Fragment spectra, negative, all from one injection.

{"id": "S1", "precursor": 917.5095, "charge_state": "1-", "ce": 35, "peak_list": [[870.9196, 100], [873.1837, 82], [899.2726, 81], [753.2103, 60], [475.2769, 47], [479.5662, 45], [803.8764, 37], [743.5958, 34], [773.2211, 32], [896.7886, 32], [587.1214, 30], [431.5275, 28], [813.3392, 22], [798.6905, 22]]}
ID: Best ion formula, uncertain: C46H77O18-. A better scan would help confirm this. Much of the strong signal is not assigned to this ion. Retention 96.6 min.

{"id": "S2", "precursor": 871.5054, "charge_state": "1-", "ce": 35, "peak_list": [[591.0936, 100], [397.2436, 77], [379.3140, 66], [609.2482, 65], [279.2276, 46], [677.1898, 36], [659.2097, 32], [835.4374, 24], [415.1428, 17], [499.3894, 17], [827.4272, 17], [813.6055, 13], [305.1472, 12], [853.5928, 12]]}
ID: Best ion formula, uncertain: C45H75O16-. A better scan would help confirm this. Much of the strong signal is not assigned to this ion. Retention 96.7 min.

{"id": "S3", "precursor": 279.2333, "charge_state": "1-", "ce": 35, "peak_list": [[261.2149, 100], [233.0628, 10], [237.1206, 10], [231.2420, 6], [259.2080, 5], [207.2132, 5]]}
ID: Best ion formula, uncertain: C18H31O2-. A better scan would help confirm this. Much of the strong signal is not assigned to this ion. Retention 96.9 min.

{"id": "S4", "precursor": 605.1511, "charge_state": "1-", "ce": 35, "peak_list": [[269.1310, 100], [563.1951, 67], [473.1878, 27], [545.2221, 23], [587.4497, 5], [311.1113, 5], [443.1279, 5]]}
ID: Best ion formula, uncertain: C28H29O15-. A better scan would help confirm this. Much of the strong signal is not assigned to this ion. Retention 97.1 min.

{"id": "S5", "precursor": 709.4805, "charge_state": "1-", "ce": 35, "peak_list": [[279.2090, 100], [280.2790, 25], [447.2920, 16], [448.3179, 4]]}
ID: Tentatively CCCCCC=CCC=CCCCCCCCC(=O)OCC(COP(=O)(O)OC)OC(=O)CCCCCCCC=CCC=CCCCCC or a related isomer (C40H71O8P, [M-H]-). A better scan would help confirm this. Confidence 0.70. Retention 97.2 min.
Structure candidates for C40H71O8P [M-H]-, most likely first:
- CCCCC=CCC=CCCCCCCCC(=O)OCC(COP(=O)(O)OCC)OC(=O)CCCCCCCC=CCC=CCCCCC: 0.07
- CCCCCC=CCC=CCCCCCCCC(=O)OCC(COP(=O)(O)OC)OC(=O)CCCCCCCC=CCC=CCCCCC: 0.04
- none of these: 0.89
Peak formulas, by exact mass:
- 279.2090 C14H32O3P-

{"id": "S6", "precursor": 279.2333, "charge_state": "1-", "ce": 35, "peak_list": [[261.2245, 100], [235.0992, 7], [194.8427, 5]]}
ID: Best ion formula, uncertain: C18H31O2-. A better scan would help confirm this. Retention 97.3 min.

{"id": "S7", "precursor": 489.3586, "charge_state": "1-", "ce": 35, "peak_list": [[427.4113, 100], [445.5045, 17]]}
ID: Best ion formula, uncertain: C30H49O5-. A better scan would help confirm this. Much of the strong signal is not assigned to this ion. Retention 97.5 min.

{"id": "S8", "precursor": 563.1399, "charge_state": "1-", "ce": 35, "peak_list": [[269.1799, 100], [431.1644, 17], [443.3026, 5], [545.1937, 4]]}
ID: Best ion formula, uncertain: C26H27O14-. A better scan would help confirm this. Much of the strong signal is not assigned to this ion. Retention 97.5 min.

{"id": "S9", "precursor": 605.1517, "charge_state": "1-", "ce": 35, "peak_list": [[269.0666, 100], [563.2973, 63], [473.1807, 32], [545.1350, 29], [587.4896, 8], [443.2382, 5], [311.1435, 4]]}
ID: Best ion formula, uncertain: C28H29O15-. A better scan would help confirm this. Confidence 0.80. Retention 97.6 min.
Peak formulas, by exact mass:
- 269.0666 C12H13O7-
- 311.1435 C23H19O-
- 473.1807 C25H29O9-

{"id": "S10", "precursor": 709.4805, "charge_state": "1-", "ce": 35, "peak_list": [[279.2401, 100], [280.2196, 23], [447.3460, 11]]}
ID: The ion is C40H70O8P-. A better scan would help confirm this. Much of the strong signal is not assigned to this ion. Retention 97.8 min.

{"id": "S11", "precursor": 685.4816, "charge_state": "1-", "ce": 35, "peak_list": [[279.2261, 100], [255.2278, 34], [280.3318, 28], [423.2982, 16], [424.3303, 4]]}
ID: Best ion formula, uncertain: C38H70O8P-. Retention 98.0 min.

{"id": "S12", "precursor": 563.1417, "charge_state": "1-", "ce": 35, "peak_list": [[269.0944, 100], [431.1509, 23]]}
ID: The ion is C26H27O14-. A better scan would help confirm this. Much of the strong signal is not assigned to this ion. Retention 98.2 min.

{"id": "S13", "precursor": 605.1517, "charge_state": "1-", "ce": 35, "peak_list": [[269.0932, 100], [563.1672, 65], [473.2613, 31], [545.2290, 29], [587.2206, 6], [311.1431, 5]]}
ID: Best ion formula, uncertain: C28H29O15-. A better scan would help confirm this. Much of the strong signal is not assigned to this ion. Retention 98.3 min.

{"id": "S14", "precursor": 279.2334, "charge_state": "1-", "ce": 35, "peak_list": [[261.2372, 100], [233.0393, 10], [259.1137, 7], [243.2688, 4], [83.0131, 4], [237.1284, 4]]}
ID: The ion is C18H31O2-. A better scan would help confirm this. Much of the strong signal is not assigned to this ion. Retention 98.4 min.

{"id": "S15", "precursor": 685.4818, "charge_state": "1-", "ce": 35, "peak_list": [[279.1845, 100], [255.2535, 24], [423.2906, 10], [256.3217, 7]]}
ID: The ion is C38H70O8P-. A better scan would help confirm this. Much of the strong signal is not assigned to this ion. Retention 98.5 min.

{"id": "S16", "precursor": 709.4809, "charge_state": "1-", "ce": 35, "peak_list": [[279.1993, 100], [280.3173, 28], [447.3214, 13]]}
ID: Best ion formula, uncertain: C40H70O8P-. A better scan would help confirm this. Retention 98.7 min.

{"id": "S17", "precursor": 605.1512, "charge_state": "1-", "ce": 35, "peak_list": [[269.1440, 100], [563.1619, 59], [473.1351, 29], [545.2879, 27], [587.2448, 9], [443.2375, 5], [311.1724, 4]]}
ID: Best ion formula, uncertain: C28H29O15-. A better scan would help confirm this. Much of the strong signal is not assigned to this ion. Retention 98.8 min.

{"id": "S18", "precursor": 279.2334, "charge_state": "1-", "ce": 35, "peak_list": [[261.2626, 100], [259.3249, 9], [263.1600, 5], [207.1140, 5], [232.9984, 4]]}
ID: Best ion formula, uncertain: C18H31O2-. A better scan would help confirm this. Much of the strong signal is not assigned to this ion. Retention 98.8 min.

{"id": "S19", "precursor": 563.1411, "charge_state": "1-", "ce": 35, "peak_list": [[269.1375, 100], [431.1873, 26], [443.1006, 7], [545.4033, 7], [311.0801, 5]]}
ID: The ion is C26H27O14-. A better scan would help confirm this. Retention 98.9 min.

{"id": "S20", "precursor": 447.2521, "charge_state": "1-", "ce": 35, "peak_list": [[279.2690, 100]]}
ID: Tentatively CCCCCC=CCC=CCCCCCCCC(=O)OCC(O)COP(=O)(O)OC or a related isomer (C22H41O7P, [M-H]-). Class: Glycerophospholipids. A better scan would help confirm this. Confidence 0.51. Retention 98.9 min.
Structure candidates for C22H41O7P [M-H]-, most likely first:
- CCCCCC=CCC=CCCCCCCCC(=O)OCC(O)COP(=O)(O)OC: 0.51
- CCCCCC=CCC=CCCCCCCCC(=O)OC(CO)COP(=O)(O)OC (in silico): 0.05
- none of these: 0.44
Peak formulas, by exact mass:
- 279.2690 C19H35O-

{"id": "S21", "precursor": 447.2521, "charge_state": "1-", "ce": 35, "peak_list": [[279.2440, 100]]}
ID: The ion is C22H40O7P-. A better scan would help confirm this. Retention 99.0 min.

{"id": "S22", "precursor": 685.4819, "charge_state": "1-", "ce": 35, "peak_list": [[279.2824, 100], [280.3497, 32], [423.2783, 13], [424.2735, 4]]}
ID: Best ion formula, uncertain: C38H70O8P-. A better scan would help confirm this. Much of the strong signal is not assigned to this ion. Retention 99.0 min.

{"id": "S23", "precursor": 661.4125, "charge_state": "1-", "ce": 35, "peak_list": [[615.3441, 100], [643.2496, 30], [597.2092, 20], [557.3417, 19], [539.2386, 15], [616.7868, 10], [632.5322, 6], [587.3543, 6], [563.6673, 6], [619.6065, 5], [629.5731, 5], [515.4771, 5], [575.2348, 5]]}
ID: Best ion formula, uncertain: C41H57O7-. A better scan would help confirm this. Much of the strong signal is not assigned to this ion. Retention 99.2 min.

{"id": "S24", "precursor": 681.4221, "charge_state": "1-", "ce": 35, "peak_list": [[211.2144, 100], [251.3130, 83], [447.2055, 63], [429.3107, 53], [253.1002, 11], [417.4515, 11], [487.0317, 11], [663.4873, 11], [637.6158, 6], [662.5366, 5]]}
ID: Best ion formula, uncertain: C37H61O11-. A better scan would help confirm this. Much of the strong signal is not assigned to this ion. Retention 99.4 min.

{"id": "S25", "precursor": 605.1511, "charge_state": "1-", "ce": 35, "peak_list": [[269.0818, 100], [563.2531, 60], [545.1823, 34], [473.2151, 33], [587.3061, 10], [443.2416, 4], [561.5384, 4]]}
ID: Best ion formula, uncertain: C28H29O15-. A better scan would help confirm this. Much of the strong signal is not assigned to this ion. Retention 99.8 min.

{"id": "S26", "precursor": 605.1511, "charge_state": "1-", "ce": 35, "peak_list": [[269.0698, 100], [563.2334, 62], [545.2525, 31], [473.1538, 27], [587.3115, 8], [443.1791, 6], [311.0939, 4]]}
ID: The ion is C28H29O15-. A better scan would help confirm this. Much of the strong signal is not assigned to this ion. Retention 100.4 min.

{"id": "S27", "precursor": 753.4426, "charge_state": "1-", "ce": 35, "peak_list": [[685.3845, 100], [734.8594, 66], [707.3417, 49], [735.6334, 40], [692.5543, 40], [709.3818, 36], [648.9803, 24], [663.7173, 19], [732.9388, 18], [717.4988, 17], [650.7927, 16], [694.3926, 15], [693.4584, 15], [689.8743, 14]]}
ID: Best ion formula, uncertain: C40H65O13-. Much of the strong signal is not assigned to this ion. Retention 100.4 min.

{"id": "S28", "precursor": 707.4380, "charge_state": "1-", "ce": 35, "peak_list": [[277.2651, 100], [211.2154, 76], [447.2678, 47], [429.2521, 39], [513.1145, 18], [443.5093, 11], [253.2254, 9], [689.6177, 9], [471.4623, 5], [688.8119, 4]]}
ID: Best ion formula, uncertain: C39H63O11-. Another ion of the same compound would help confirm this. Much of the strong signal is not assigned to this ion. Retention 100.5 min.

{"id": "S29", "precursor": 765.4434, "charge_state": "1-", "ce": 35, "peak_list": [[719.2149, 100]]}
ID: Best ion formula, uncertain: C41H65O13-. A better scan would help confirm this. Much of the strong signal is not assigned to this ion. Retention 100.9 min.

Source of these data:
Listed for the study as a whole: Petroselinum crispum, blank sample
Mass spectrometer: LTQ-FT (Thermo Fisher Scientific)
Run details: tissue: shoot; cultivar: Paramount; treatment: greenhouse grown, 15N labeled; organism: Petroselinum crispum
Study: LC-MS analysis of parsley
Repository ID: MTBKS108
